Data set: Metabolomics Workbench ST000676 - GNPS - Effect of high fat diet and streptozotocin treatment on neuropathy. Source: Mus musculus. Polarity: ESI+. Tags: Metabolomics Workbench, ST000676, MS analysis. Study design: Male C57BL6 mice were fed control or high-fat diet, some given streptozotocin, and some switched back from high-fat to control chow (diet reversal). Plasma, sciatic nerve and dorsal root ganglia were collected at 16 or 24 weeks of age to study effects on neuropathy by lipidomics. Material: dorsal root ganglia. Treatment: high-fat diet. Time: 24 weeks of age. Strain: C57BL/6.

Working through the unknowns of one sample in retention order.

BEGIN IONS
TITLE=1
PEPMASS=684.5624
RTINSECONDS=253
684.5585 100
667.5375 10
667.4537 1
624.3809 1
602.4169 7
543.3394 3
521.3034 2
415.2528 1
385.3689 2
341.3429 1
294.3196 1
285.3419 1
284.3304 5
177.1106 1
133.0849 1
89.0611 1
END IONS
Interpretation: Tentative composition C36H78NO10+. Likely class: Organooxygen compounds. Confidence 0.85.
Peak formulas, by exact mass: 284.3304: C19H42N+ | 341.3429: C22H45O2+ | 415.2528: C18H39O10+ | 667.5375: C36H75O10+ loss of NH3 | 684.5585: C36H78NO10+ precursor

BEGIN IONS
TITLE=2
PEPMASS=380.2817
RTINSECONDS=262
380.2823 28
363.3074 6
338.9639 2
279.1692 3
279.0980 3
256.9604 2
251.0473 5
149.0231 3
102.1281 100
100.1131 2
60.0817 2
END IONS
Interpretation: By mass alone: 102.1281 C6H16N+. Formula candidates: C22H38NO4+, score 0.31. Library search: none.

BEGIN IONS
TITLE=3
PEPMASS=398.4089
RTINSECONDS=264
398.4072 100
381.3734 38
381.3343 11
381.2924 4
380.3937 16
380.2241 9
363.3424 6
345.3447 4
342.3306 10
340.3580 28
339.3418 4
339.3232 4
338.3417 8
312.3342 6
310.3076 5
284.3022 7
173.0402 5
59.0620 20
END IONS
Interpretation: No formula scored well. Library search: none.

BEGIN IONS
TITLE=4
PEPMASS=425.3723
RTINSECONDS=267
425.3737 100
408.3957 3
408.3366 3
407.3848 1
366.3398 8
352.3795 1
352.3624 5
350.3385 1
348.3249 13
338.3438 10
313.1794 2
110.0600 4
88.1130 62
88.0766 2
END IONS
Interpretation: By mass alone: 88.1130 C5H14N+. Formula candidates: C25H49N2O3+, score 0.40. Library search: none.

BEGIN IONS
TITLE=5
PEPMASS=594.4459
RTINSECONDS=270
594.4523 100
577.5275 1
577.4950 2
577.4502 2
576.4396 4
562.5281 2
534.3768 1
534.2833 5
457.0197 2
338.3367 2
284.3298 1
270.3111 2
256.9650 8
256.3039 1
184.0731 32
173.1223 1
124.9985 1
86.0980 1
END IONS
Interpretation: Formula candidates: C31H65NO7P+, score 0.15. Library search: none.

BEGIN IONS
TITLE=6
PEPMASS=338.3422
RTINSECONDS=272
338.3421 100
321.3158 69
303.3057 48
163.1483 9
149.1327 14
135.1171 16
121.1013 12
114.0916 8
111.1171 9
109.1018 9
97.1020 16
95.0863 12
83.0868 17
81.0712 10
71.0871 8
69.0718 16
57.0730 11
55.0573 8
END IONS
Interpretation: Tentatively the lipid FA 22:1 amide (C22H43NO, [M+H]+). Confidence 0.51.
Peak formulas, by exact mass: 95.0863: C7H11+ | 97.1020: C7H13+ | 109.1018: C8H13+ | 111.1171: C8H15+ | 114.0916: C6H12NO+ | 121.1013: C9H13+ | 135.1171: C10H15+ | 149.1327: C11H17+ | 163.1483: C12H19+ | 303.3057: C22H39+ loss of H2O + NH3 | 321.3158: C22H41O+ loss of NH3 | 338.3421: C22H44NO+ precursor

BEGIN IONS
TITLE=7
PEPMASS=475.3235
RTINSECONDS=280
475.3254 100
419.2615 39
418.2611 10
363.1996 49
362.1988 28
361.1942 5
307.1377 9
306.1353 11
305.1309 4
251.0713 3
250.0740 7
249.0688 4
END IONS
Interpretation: Tentative composition C29H46O3P+. What was isolated is the M+2 isotope of that ion.

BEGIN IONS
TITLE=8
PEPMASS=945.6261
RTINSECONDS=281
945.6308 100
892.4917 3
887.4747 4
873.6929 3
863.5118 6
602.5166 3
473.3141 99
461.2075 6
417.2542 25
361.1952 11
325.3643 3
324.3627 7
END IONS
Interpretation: Tentative composition C58H91O6P2+. Confidence 0.65.
Peak formulas, by exact mass: 473.3141: C22H51O6P2+ | 945.6308: C58H91O6P2+ precursor

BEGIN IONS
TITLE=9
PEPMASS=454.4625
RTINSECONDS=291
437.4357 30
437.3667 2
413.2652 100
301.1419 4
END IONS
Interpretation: Tentative composition C29H60NO2+. Some main peaks are unassigned, so the spectrum may be mixed.

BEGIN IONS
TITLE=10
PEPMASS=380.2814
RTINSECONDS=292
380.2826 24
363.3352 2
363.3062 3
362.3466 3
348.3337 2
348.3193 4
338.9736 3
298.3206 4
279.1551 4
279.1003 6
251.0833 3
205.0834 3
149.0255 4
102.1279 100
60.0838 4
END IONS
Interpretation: By mass alone: 102.1279 C6H16N+. Formula candidates: C22H38NO4+, score 0.09. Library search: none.

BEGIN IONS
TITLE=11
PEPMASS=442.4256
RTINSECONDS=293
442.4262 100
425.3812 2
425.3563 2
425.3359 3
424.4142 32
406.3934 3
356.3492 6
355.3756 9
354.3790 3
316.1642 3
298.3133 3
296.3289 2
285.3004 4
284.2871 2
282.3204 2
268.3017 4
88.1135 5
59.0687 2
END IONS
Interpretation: Tentative composition C27H56NO3+. A better scan would help confirm this. Confidence 0.78.
Peak formulas, by exact mass: 268.3017: C18H38N+ | 296.3289: C20H42N+ | 424.4142: C27H54NO2+ loss of H2O | 442.4262: C27H56NO3+ precursor

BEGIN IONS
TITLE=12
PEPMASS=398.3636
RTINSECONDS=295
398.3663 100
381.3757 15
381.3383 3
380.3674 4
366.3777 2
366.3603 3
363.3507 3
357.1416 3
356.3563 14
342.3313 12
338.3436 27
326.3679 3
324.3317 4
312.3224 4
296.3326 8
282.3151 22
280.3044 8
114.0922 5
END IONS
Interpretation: Mass differences fit C2H4O2 to 338.3436. By mass alone: 114.0922 C6H12NO+. No formula scored well. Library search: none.

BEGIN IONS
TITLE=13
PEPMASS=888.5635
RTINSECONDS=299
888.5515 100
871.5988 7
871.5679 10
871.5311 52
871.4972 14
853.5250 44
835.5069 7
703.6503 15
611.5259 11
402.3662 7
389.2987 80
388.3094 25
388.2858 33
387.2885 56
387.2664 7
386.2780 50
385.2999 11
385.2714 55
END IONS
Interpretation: Tentative composition C50H81NO10P+. What was isolated is the M+2 isotope of that ion. Confidence 0.80.

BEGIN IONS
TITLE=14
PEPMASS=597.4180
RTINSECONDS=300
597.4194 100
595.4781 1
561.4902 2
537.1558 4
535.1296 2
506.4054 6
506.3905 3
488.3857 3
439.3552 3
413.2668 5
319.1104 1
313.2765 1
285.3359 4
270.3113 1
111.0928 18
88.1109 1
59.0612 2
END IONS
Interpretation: By mass alone: 111.0928 C6H11N2+, 59.0612 C2H7N2+. No formula scored well. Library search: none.

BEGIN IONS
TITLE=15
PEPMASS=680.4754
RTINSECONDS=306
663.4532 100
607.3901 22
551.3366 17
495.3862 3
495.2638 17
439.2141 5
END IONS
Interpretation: [M+NH4]+ of C42H63O4P; probably Tris(2,4-di-tert-butylphenyl)phosphate, CC(C)(C)c1ccc(OP(=O)(Oc2ccc(C(C)(C)C)cc2C(C)(C)C)Oc2ccc(C(C)(C)C)cc2C(C)(C)C)c(C(C)(C)C)c1 or a near isomer. Likely class: Organic phosphoric acids and derivatives. Confidence 0.77.
Possible structures for C42H63O4P [M+NH4]+ (probability): 0.36 Tris(2,4-di-tert-butylphenyl)phosphate, CC(C)(C)c1ccc(OP(=O)(Oc2ccc(C(C)(C)C)cc2C(C)(C)C)Oc2ccc(C(C)(C)C)cc2C(C)(C)C)c(C(C)(C)C)c1 | 0.04 tris(3,5-ditert-butylphenyl) phosphate, CC(C)(C)c1cc(OP(=O)(Oc2cc(C(C)(C)C)cc(C(C)(C)C)c2)Oc2cc(C(C)(C)C)cc(C(C)(C)C)c2)cc(C(C)(C)C)c1 | 0.60 none of these
Peak formulas, by exact mass: 495.2638: C30H40O4P+ | 607.3901: C38H56O4P+ loss of C4H11N | 663.4532: C42H64O4P+ loss of NH3

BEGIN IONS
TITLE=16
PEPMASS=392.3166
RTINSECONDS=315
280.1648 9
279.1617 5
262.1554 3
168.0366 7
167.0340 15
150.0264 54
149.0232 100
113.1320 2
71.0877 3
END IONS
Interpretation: Tentative composition C24H42NO3+. This spectrum alone may not be enough to confirm it. Confidence 0.71.
Peak formulas, by exact mass: 149.0232: C8H5O3+

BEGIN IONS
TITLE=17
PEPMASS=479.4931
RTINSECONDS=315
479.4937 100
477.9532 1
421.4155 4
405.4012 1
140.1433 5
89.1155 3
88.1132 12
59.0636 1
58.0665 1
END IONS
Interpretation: Tentative composition C31H63N2O+. Confidence 0.62.
Peak formulas, by exact mass: 88.1132: C5H14N+ | 140.1433: C9H18N+ | 421.4155: C27H53N2O+ loss of C4H10 | 479.4937: C31H63N2O+ precursor

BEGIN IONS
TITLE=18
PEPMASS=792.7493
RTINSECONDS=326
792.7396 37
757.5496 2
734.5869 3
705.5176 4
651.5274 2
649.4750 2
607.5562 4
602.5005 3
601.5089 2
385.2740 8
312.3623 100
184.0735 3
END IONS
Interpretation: Tentative composition C50H98NO5+. A better scan would help confirm this. Confidence 0.66.
Peak formulas, by exact mass: 312.3623: C21H46N+ | 792.7396: C50H98NO5+ precursor

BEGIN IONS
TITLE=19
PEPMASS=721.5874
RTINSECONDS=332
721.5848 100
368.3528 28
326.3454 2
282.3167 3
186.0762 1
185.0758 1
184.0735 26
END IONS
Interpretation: Formula candidates: C39H82N2O7P+, score 0.18. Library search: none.

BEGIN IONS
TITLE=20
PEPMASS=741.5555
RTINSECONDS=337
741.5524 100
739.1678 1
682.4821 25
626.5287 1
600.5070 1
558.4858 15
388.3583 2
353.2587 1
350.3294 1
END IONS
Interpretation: Likely formula C39H79N2O7P ([M+Na]+, ion C39H79N2NaO7P+). Likely class: Sphingolipids. Confidence 0.87.
Peak formulas, by exact mass: 388.3583: C26H46NO+ | 682.4821: C36H70NNaO7P+ loss of C3H9N | 741.5524: C39H79N2NaO7P+ precursor

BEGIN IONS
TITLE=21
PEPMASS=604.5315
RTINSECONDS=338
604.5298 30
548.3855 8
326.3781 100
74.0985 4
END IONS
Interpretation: Formula candidates: C38H70NO4+, score 0.21. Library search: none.

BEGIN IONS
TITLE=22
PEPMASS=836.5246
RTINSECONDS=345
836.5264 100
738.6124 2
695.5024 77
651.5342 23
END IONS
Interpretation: Tentative composition C49H75NO8P+. Confidence 0.58.
Peak formulas, by exact mass: 651.5342: C43H71O4+ | 695.5024: C47H67O4+ | 836.5264: C49H75NO8P+ precursor

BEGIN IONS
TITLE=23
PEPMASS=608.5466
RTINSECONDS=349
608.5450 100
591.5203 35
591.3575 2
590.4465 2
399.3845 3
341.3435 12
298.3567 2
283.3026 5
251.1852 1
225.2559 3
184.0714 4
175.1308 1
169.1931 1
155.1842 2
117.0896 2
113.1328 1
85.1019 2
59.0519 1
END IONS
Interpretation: Mass differences fit NH3 to 591.5203. By mass alone: 85.1019 C6H13+. No formula scored well. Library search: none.

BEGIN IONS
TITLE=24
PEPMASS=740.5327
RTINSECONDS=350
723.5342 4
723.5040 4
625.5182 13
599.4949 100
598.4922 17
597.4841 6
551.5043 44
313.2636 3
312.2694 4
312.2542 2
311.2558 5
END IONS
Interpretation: No formula scored well. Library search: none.

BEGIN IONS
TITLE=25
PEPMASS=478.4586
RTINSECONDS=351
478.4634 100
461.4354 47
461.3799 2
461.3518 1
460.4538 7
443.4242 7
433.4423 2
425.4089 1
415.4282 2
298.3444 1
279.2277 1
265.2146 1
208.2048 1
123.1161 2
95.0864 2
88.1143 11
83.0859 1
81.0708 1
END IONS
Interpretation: Mass differences fit H2O + NH3 to 443.4242. Formula candidates: C31H60NO2+, score 0.69. If C31H60NO2+: assigned ions: 461.4354 C31H57O2+, 460.4538 C31H58NO+, 443.4242 C31H55O+, 433.4423 C30H57O+, 415.4282 C30H55+, 95.0864 C7H11+. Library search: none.
